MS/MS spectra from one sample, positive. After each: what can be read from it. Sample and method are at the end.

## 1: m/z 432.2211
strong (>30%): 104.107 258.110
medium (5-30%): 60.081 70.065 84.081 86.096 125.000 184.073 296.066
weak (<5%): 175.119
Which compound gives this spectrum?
Small ions: 104.107 C5H14NO+, 86.096 C5H12N+, 84.081 C5H10N+, 70.065 C4H8N+, 60.081 C3H10N+. Often a marker: 104.107 (choline); isomers are possible. tR 0.5 min.

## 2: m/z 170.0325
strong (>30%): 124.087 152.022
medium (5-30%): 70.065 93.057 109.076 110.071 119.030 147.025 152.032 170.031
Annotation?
Composition C4H9KN3O2+; not identified further. This ion alone may not settle the call. tR 0.5 min.

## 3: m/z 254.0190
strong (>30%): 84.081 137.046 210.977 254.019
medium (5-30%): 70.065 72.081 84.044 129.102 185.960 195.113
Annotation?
Composition C5H14KNO6P+; not identified further. This ion alone may not settle the call. Confidence 0.92. tR 0.5 min.
Assigned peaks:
70.065 C4H8N+
72.081 C4H10N+
84.044 C4H6NO+
84.081 C5H10N+
210.977 C3H9KO6P+ (loss of C2H5N)
254.019 C5H14KNO6P+ (precursor)

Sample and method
Species: Mus musculus
Mass spectrometer: Q Exactive
Preparation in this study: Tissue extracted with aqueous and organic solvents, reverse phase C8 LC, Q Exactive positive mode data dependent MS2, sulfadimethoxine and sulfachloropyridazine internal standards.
Run details: health: Chagas disease; time: 12 days post infection; method: C8 reverse phase, positive mode, Q Exactive ddMS2; treatment: Trypanosoma cruzi infection; distance from anus: 25 cm; setting: jejunum; material: small intestine tissue
Project: Mice GIMap Small-Intestine Positive
Repository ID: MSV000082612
